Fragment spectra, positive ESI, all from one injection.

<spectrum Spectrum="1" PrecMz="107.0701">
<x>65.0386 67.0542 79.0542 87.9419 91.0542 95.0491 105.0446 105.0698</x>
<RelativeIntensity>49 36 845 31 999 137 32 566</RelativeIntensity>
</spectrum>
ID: Composition C4H11O3+; not identified further. A better scan would help confirm this. RT 15.3 min.

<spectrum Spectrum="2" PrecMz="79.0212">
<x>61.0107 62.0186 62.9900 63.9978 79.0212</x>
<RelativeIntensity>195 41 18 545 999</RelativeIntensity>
<annotation>"C2H5S+ (H2O lost)" "" "" "" "C2H7OS+ (precursor)"</annotation>
</spectrum>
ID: [M+H]+ of C2H6OS: Dimethyl sulfoxide, C[S+](C)[O-]. RT 15.2 min.
Structure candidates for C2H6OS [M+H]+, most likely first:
- Dimethyl sulfoxide, C[S+](C)[O-] 0.90
- none of these 0.10

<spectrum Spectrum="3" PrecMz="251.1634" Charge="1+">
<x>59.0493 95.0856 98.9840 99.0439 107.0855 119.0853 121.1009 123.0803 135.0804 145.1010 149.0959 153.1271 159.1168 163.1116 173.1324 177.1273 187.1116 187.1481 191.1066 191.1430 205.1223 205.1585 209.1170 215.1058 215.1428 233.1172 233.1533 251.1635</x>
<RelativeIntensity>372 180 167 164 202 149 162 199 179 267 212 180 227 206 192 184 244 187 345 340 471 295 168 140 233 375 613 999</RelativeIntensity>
<annotation>"C3H7O+" "C7H11+" "" "C5H7O2+" "C8H11+" "C9H11+" "C9H13+" "C8H11O+" "C9H11O+" "C11H13+" "C10H13O+" "C10H17O+ (C5H6O2 lost)" "C12H15+ (C3H8O3 lost)" "C11H15O+ (C4H8O2 lost)" "C13H17+ (C2H6O3 lost)" "C12H17O+ (C3H6O2 lost)" "C13H15O+ (C2H8O2 lost)" "C14H19+ (CH2O2 + H2O lost)" "C12H15O2+ (C3H8O lost)" "C13H19O+ (C2H4O2 lost)" "C13H17O2+ (C2H6O lost)" "C14H21O+ (CH2O2 lost)" "C12H17O3+ (C3H6 lost)" "" "C15H19O+ (2 H2O lost)" "" "C15H21O2+ (H2O lost)" "C15H23O3+ (precursor)"</annotation>
</spectrum>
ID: Likely formula C15H22O3 ([M+H]+, ion C15H23O3+). RT 15.4 min.

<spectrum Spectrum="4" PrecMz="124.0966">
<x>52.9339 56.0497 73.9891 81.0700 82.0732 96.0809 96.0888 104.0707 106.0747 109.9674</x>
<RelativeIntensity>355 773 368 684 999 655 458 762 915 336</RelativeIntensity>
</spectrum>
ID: Best ion formula, uncertain: C4H14NO3+. A better scan would help confirm this. RT 15.3 min.

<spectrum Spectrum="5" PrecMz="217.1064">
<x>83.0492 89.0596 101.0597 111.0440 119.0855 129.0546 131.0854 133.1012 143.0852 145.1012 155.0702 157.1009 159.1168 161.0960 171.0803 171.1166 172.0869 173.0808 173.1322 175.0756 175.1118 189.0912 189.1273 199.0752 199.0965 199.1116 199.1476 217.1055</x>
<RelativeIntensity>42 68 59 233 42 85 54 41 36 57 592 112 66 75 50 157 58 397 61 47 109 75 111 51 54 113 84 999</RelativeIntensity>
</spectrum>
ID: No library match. Candidate ion formulas, none certain: C10H17O5+ (47% of fragment height). If right, neutral C10H16O5, [M+H]+. If C10H17O5+: fragment formulas: 199.0965 C10H15O4+, 173.0808 C8H13O4+, 155.0702 C8H11O3+, 129.0546 C6H9O3+, 119.0855 C9H11+, 111.0440 C6H7O2+, 101.0597 C5H9O2+, 89.0596 C4H9O2+, 83.0492 C5H7O+. RT 15.3 min.

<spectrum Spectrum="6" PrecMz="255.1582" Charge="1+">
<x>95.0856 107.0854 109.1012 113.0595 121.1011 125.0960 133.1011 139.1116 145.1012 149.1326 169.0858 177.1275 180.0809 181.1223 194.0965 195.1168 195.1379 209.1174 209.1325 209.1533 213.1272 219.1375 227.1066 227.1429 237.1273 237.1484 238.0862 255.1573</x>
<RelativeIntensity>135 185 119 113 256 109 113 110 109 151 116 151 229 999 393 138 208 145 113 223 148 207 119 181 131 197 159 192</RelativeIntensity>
<annotation>"C7H11+" "C8H11+" "C8H13+" "C6H9O2+" "C9H13+" "C8H13O+" "C10H13+" "C9H15O+" "C11H13+" "C11H17+" "C9H13O3+ (C5H10O lost)" "C12H17O+ (C2H6O3 lost)" "" "C11H17O2+ (C3H6O2 lost)" "" "" "C12H19O2+ (C2H4O2 lost)" "C12H17O3+ (C2H6O lost)" "" "C13H21O2+ (CH2O2 lost)" "" "C14H19O2+ (2 H2O lost)" "" "" "" "C14H21O3+ (H2O lost)" "" "C14H23O4+ (precursor)"</annotation>
</spectrum>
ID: Best ion formula, uncertain: C14H23O4+. RT 15.4 min.

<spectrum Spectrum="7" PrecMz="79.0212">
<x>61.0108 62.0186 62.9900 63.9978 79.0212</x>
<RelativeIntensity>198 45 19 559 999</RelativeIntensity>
<annotation>"C2H5S+ (H2O lost)" "" "" "" "C2H7OS+ (precursor)"</annotation>
</spectrum>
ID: [M+H]+ of C2H6OS: Dimethyl sulfoxide, C[S+](C)[O-]. RT 15.4 min.
Structure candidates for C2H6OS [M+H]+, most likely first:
- Dimethyl sulfoxide, C[S+](C)[O-] 0.90
- none of these 0.10

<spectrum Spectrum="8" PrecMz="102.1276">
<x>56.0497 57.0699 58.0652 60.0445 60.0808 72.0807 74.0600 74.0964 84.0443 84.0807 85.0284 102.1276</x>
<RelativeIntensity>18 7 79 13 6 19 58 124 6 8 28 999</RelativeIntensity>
<annotation>"" "C4H9+ (C2H7N lost)" "C3H8N+ (C3H8 lost)" "" "C3H10N+ (C3H6 lost)" "C4H10N+ (C2H6 lost)" "" "C4H12N+ (C2H4 lost)" "" "" "" "C6H16N+ (precursor)"</annotation>
</spectrum>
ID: [M+H]+ of C6H15N; best candidate, uncertain: Triethylamine, CCN(CC)CC. Class: Organonitrogen compounds. RT 15.3 min.
Structure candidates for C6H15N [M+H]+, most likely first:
- Triethylamine, CCN(CC)CC 0.56
- none of these 0.44

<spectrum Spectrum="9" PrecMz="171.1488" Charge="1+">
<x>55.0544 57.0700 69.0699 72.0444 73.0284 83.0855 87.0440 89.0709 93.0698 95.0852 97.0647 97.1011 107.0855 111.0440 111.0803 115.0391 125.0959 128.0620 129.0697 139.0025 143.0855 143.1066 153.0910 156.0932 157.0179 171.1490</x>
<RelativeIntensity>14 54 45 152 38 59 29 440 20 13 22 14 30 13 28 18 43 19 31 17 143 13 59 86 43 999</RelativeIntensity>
<annotation>"" "C4H9+" "C5H9+" "C3H6NO+ (C6H13N lost)" "" "C6H11+ (C3H8N2O lost)" "" "C3H9N2O+ (C6H10 lost)" "C7H9+ (C2H10N2O lost)" "" "C6H9O+ (C3H10N2 lost)" "" "C8H11+ (CH8N2O lost)" "" "C7H11O+ (C2H8N2 lost)" "" "C8H13O+ (CH6N2 lost)" "" "" "" "" "" "" "" "" "C9H19N2O+ (precursor)"</annotation>
</spectrum>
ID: [M+H]+ of C9H18N2O; a weak lead is 3-Cyclohexyl-1,1-dimethylurea, CN(C)C(=O)NC1CCCCC1 or something close to it. RT 15.2 min.
Structure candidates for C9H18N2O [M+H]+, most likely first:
- 3-Cyclohexyl-1,1-dimethylurea, CN(C)C(=O)NC1CCCCC1 0.32
- none of these 0.68

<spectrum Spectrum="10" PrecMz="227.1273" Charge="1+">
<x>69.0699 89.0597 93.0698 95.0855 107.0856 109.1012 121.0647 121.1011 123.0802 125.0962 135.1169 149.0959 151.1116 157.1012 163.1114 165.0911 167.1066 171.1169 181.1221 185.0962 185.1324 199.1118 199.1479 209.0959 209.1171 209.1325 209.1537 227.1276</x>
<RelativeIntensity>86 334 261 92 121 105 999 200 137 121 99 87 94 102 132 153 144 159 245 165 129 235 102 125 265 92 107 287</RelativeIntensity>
<annotation>"C5H9+" "C4H9O2+" "C7H9+" "C7H11+" "C8H11+" "C8H13+" "C8H9O+" "C9H13+" "C8H11O+" "C8H13O+" "C10H15+ (C2H4O4 lost)" "C10H13O+ (C2H6O3 lost)" "C10H15O+ (C2H4O3 lost)" "" "C11H15O+ (CH2O2 + H2O lost)" "C10H13O2+ (C2H6O2 lost)" "C10H15O2+ (C2H4O2 lost)" "" "C11H17O2+ (CH2O2 lost)" "" "" "" "" "" "C12H17O3+ (H2O lost)" "" "" "C12H19O4+ (precursor)"</annotation>
</spectrum>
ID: [M+H]+ of C12H18O4; best candidate, uncertain: 2-[2-(2-phenoxyethoxy)ethoxy]ethanol, OCCOCCOCCOc1ccccc1. RT 15.3 min.
Structure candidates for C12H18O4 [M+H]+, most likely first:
- 2-[2-(2-phenoxyethoxy)ethoxy]ethanol, OCCOCCOCCOc1ccccc1 0.56
- 2-[1-(2-phenoxyethoxy)ethoxy]ethanol, CC(OCCO)OCCOc1ccccc1 0.05
- none of these 0.39

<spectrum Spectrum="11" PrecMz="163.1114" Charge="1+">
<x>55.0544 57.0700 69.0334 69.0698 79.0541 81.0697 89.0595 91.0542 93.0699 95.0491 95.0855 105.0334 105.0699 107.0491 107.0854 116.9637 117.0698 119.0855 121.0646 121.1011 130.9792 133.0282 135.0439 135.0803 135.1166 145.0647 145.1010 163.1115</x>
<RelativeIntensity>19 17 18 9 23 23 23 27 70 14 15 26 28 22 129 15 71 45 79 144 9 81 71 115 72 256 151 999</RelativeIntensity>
<annotation>"C4H7+" "C4H9+" "C4H5O+ (C7H10 lost)" "" "C6H7+ (C5H8O lost)" "C6H9+ (C5H6O lost)" "" "C7H7+ (C4H8O lost)" "C7H9+ (C4H6O lost)" "C6H7O+ (C5H8 lost)" "C7H11+ (C4H4O lost)" "C7H5O+ (C4H10 lost)" "C8H9+ (C3H6O lost)" "C7H7O+ (C4H8 lost)" "C8H11+ (C3H4O lost)" "" "C9H9+ (C2H6O lost)" "C9H11+ (C2H4O lost)" "C8H9O+ (C3H6 lost)" "C9H13+ (C2H2O lost)" "" "" "" "C9H11O+ (C2H4 lost)" "C10H15+ (CO lost)" "" "C11H13+ (H2O lost)" "C11H15O+ (precursor)"</annotation>
</spectrum>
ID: Composition C11H15O+; not identified further. RT 15.2 min.

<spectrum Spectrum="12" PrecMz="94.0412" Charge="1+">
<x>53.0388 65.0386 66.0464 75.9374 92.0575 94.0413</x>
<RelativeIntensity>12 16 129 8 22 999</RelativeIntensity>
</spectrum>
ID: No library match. No formula scored well. Neutral losses: CO to 66.0464. Low-mass fragments fit 65.0386 C5H5+, 53.0388 C4H5+. RT 15.2 min.

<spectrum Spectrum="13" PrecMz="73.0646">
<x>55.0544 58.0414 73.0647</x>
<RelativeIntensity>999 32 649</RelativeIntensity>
<annotation>"C4H7+ (H2O lost)" "" "C4H9O+ (precursor)"</annotation>
</spectrum>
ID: Likely formula C4H8O ([M+H]+, ion C4H9O+). RT 15.2 min.
Structure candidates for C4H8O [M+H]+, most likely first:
- Butanone, CCC(C)=O 0.47
- 2-methylpropanal, CC(C)C=O 0.11
- none of these 0.42

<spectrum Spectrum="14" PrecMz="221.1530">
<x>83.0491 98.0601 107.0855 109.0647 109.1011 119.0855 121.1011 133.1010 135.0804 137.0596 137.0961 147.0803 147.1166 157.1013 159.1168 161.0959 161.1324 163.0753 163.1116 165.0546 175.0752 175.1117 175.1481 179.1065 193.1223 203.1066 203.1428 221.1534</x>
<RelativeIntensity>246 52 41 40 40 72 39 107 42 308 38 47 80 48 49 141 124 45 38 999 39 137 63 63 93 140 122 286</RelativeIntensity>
<annotation>"C5H7O+" "" "C8H11+" "" "" "C9H11+" "" "C10H13+ (C4H8O2 lost)" "C9H11O+ (C5H10O lost)" "C8H9O2+ (C6H12 lost)" "" "C10H11O+ (C4H10O lost)" "C11H15+ (C3H6O2 lost)" "C12H13+ (C2H8O2 lost)" "C12H15+ (C2H6O2 lost)" "C11H13O+ (C3H8O lost)" "C12H17+ (C2H4O2 lost)" "C10H11O2+ (C4H10 lost)" "" "" "" "C12H15O+ (C2H6O lost)" "C13H19+ (CH2O2 lost)" "C11H15O2+ (C3H6 lost)" "C12H17O2+ (C2H4 lost)" "" "C14H19O+ (H2O lost)" "C14H21O2+ (precursor)"</annotation>
</spectrum>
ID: Composition C14H21O2+; not identified further. RT 15.3 min.

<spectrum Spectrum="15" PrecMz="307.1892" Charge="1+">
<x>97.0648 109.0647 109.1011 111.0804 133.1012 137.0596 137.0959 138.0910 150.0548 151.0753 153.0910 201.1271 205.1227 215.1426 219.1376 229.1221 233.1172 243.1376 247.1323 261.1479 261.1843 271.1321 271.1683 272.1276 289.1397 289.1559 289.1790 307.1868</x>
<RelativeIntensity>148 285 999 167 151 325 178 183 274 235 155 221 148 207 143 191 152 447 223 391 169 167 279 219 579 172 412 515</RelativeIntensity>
<annotation>"C6H9O+" "C7H9O+" "C8H13+" "C7H11O+" "C10H13+" "C8H9O2+" "C9H13O+" "" "" "C9H11O2+" "C9H13O2+" "C14H17O+" "C13H17O2+" "C15H19O+ (C3H8O3 lost)" "C14H19O2+ (C4H8O2 lost)" "C15H17O2+ (C3H10O2 lost)" "C14H17O3+ (C4H10O lost)" "C16H19O2+ (C2H8O2 lost)" "C15H19O3+ (C3H8O lost)" "C16H21O3+ (C2H6O lost)" "C17H25O2+ (CH2O2 lost)" "" "C18H23O2+ (2 H2O lost)" "" "" "" "C18H25O3+ (H2O lost)" "C18H27O4+ (precursor)"</annotation>
</spectrum>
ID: Best ion formula, uncertain: C18H27O4+. RT 15.2 min.

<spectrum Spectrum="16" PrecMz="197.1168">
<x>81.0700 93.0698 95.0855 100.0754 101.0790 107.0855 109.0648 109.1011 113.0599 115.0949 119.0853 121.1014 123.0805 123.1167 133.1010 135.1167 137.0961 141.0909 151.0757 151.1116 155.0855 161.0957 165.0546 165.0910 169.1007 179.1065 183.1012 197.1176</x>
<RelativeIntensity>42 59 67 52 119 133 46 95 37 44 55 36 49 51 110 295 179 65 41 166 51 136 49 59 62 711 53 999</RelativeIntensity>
<annotation>"C6H9+" "C7H9+" "C7H11+" "" "" "C8H11+ (C3H6O3 lost)" "C7H9O+ (C4H8O2 lost)" "C8H13+ (C3H4O3 lost)" "C6H9O2+ (C5H8O lost)" "" "C9H11+ (C2H6O3 lost)" "C9H13+ (C2H4O3 lost)" "C8H11O+ (C3H6O2 lost)" "C9H15+ (C2H2O3 lost)" "C10H13+ (CH2O2 + H2O lost)" "C10H15+ (CH2O3 lost)" "C9H13O+ (C2H4O2 lost)" "C8H13O2+ (C3H4O lost)" "C9H11O2+ (C2H6O lost)" "C10H15O+ (CH2O2 lost)" "" "C11H13O+ (2 H2O lost)" "" "C10H13O2+ (CH4O lost)" "" "C11H15O2+ (H2O lost)" "C10H15O3+ (CH2 lost)" "C11H17O3+ (precursor)"</annotation>
</spectrum>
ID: [M+H]+ of C11H16O3; best candidate, uncertain: Loliolide, CC1(C)CC(O)CC2(C)OC(=O)C=C12. RT 15.3 min.
Structure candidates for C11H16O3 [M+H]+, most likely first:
- Loliolide, CC1(C)CC(O)CC2(C)OC(=O)C=C12 0.67
- none of these 0.33

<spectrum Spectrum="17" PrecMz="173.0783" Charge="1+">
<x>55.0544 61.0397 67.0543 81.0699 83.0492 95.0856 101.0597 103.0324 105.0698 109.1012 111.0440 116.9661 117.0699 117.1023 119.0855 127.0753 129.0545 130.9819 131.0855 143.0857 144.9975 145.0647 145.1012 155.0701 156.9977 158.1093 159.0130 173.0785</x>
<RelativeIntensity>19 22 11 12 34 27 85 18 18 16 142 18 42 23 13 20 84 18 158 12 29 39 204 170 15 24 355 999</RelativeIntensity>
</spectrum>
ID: Best ion formula, uncertain: C6H14NaO4+. The call may need more than this one scan. RT 15.4 min.

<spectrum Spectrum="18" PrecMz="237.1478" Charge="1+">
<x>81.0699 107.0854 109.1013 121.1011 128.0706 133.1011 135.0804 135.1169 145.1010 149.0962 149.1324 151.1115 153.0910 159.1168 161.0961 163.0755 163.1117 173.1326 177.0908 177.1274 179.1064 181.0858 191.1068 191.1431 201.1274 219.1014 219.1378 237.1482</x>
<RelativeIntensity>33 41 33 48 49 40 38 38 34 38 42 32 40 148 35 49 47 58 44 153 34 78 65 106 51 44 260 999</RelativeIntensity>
<annotation>"C6H9+" "C8H11+" "C8H13+" "C9H13+" "" "C10H13+" "C9H11O+" "C10H15+" "C11H13+ (C3H8O3 lost)" "C10H13O+ (C4H8O2 lost)" "C11H17+ (C3H4O3 lost)" "C10H15O+ (C4H6O2 lost)" "C9H13O2+ (C5H8O lost)" "C12H15+ (C2H6O3 lost)" "C11H13O+ (C3H8O2 lost)" "C10H11O2+ (C4H10O lost)" "C11H15O+ (C3H6O2 lost)" "C13H17+ (CH2O2 + H2O lost)" "C11H13O2+ (C3H8O lost)" "C12H17O+ (C2H4O2 lost)" "C11H15O2+ (C3H6O lost)" "C10H13O3+ (C4H8 lost)" "C12H15O2+ (C2H6O lost)" "C13H19O+ (CH2O2 lost)" "C14H17O+ (2 H2O lost)" "" "C14H19O2+ (H2O lost)" "C14H21O3+ (precursor)"</annotation>
</spectrum>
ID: Likely formula C14H20O3 ([M+H]+, ion C14H21O3+). RT 15.4 min.

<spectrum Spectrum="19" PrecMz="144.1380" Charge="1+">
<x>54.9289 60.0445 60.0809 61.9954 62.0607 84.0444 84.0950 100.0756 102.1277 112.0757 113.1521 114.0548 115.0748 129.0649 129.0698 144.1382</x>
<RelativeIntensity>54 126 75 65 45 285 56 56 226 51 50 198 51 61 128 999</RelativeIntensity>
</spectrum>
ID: Likely formula C8H17NO ([M+H]+, ion C8H18NO+). RT 15.4 min.

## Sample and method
Acquired on: Q Exactive HF
Extract: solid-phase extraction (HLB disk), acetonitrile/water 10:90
Method: LC-HRMS Q Exactive HF, positive mode
Material: river surface water
Setting: river, Luxembourg monitoring
Title: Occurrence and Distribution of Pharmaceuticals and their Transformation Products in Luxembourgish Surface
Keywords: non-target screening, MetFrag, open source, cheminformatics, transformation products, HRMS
